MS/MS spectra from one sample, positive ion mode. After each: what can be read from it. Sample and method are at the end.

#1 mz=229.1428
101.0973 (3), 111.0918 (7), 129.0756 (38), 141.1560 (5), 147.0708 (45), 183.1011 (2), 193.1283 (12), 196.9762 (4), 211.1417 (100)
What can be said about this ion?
Tentative composition C12H21O4+. This scan alone may not settle the call. Much of the strong signal is not assigned to this ion. Retention 19.4 min.

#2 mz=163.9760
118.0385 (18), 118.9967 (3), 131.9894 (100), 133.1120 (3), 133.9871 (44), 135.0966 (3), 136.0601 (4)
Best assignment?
Likely inorganic or metal-containing ion. This scan alone may not settle the call. Retention 19.4 min.

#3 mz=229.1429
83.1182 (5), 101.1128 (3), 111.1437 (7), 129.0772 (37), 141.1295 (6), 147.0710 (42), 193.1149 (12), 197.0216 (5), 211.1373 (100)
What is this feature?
Tentative composition C12H21O4+. This scan alone may not settle the call. Much of the strong signal is not assigned to this ion. Retention 19.4 min.

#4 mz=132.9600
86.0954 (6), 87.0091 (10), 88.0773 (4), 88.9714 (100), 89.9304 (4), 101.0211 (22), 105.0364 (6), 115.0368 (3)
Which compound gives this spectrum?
Likely inorganic or metal-containing ion. This scan alone may not settle the call. Retention 19.4 min.

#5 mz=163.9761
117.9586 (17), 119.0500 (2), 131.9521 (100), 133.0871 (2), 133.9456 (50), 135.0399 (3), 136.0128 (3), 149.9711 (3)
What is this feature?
Likely inorganic or metal-containing ion. This scan alone may not settle the call. Retention 19.4 min.

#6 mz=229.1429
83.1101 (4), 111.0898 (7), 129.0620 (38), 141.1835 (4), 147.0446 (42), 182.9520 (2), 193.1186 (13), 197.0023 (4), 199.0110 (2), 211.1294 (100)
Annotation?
Tentative composition C12H21O4+. This scan alone may not settle the call. Retention 19.4 min.

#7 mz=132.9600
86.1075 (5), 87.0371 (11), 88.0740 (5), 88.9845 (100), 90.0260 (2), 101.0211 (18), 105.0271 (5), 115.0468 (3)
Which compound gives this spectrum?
Likely inorganic or metal-containing ion. This scan alone may not settle the call. Retention 19.4 min.

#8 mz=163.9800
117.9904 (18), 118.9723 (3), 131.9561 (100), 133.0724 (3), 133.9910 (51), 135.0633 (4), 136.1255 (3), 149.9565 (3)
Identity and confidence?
Likely inorganic or metal-containing ion. This scan alone may not settle the call. Retention 19.4 min.

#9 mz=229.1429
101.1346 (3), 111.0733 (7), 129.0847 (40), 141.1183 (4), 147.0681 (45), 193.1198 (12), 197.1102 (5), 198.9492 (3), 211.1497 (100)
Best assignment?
The ion is C12H21O4+. This scan alone may not settle the call. Much of the strong signal is not assigned to this ion. Retention 19.4 min.

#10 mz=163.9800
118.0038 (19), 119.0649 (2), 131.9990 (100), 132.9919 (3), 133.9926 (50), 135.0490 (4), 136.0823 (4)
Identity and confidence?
Likely inorganic or metal-containing ion. This scan alone may not settle the call. Retention 19.5 min.

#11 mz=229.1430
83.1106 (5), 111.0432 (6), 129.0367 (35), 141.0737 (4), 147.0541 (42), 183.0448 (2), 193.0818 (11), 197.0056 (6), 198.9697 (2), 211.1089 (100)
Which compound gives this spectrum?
The ion is C12H21O4+. This scan alone may not settle the call. Much of the strong signal is not assigned to this ion. Retention 19.5 min.

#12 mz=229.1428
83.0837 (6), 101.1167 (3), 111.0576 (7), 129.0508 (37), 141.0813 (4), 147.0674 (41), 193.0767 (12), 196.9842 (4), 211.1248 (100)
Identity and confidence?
Tentative composition C12H21O4+. This scan alone may not settle the call. Much of the strong signal is not assigned to this ion. Retention 19.5 min.

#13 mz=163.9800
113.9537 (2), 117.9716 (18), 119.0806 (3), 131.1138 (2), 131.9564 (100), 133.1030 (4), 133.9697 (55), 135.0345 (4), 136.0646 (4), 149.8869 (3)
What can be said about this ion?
Likely inorganic or metal-containing ion. This scan alone may not settle the call. Retention 19.5 min.

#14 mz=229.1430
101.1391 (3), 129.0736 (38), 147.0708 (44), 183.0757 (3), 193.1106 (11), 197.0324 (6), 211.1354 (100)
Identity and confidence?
Tentative composition C12H21O4+. This scan alone may not settle the call. Retention 19.5 min.

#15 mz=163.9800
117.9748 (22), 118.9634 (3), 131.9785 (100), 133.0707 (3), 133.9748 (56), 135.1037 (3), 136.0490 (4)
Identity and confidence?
Likely inorganic or metal-containing ion. This scan alone may not settle the call. Retention 19.5 min.

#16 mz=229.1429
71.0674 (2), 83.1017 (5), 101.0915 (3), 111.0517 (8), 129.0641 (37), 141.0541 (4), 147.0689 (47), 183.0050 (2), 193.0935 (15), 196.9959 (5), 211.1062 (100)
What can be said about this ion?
Tentative composition C12H21O4+. This scan alone may not settle the call. Much of the strong signal is not assigned to this ion. Retention 19.5 min.

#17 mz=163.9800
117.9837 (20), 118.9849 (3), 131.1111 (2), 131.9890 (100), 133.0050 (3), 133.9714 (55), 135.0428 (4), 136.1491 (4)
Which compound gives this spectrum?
Reads as chromium adduct ion (CrC5H6NO2+). This scan alone may not settle the call. Retention 19.5 min.

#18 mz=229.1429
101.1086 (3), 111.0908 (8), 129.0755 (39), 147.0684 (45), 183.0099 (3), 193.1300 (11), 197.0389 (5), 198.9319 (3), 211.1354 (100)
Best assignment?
Tentative composition C12H21O4+. This scan alone may not settle the call. Retention 19.5 min.

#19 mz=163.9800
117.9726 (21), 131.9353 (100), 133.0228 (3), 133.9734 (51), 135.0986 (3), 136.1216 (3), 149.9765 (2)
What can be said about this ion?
Likely inorganic or metal-containing ion. Retention 19.5 min.

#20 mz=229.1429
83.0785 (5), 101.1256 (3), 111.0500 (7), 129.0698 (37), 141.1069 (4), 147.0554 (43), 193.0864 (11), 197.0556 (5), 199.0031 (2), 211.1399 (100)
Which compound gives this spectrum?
Tentative composition C12H21O4+. This scan alone may not settle the call. Much of the strong signal is not assigned to this ion. Retention 19.5 min.

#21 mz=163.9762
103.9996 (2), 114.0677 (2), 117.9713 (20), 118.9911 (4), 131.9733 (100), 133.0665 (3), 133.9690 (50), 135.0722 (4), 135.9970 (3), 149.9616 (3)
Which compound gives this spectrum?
Likely inorganic or metal-containing ion. This scan alone may not settle the call. Retention 19.6 min.

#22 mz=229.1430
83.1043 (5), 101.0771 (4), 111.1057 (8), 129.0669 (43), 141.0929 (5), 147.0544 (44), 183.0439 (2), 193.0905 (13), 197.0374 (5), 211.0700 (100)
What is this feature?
Tentative composition C12H21O4+. This scan alone may not settle the call. Much of the strong signal is not assigned to this ion. Retention 19.6 min.

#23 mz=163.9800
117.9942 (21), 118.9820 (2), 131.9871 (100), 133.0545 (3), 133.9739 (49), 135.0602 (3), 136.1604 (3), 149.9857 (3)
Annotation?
Reads as chromium adduct ion (CrC5H6NO2+). This scan alone may not settle the call. Retention 19.6 min.

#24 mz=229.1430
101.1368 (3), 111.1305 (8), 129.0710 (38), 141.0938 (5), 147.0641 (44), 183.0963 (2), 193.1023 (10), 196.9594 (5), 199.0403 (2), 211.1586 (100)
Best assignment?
The ion is C12H21O4+. This scan alone may not settle the call. Much of the strong signal is not assigned to this ion. Retention 19.6 min.

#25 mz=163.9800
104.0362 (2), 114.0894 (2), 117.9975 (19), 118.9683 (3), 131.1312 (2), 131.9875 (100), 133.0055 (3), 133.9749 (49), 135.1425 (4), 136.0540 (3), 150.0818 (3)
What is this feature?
Reads as chromium adduct ion (CrC5H6NO2+). This scan alone may not settle the call. Retention 19.6 min.

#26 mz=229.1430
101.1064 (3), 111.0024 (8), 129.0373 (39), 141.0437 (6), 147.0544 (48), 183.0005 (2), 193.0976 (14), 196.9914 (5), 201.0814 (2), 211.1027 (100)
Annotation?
The ion is C12H21O4+. This scan alone may not settle the call. Much of the strong signal is not assigned to this ion. Retention 19.6 min.

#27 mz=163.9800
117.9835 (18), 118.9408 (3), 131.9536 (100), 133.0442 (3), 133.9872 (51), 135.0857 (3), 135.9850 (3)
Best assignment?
Reads as iron adduct ion (FeC6H6NO+). This scan alone may not settle the call. Retention 19.6 min.

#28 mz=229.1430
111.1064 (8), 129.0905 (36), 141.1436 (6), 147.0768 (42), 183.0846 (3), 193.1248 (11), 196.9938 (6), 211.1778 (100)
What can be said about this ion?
Tentative composition C12H21O4+. This scan alone may not settle the call. Much of the strong signal is not assigned to this ion. Retention 19.6 min.

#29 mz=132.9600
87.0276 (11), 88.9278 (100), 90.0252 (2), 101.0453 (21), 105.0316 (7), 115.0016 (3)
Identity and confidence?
Likely inorganic or metal-containing ion. This scan alone may not settle the call. Retention 19.6 min.

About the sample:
Acquired on: LTQ Orbitrap Velos (Thermo Scientific)
Study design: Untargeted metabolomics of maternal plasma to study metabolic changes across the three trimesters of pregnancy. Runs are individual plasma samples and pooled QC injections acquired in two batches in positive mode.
Run type: pooled QC
Study: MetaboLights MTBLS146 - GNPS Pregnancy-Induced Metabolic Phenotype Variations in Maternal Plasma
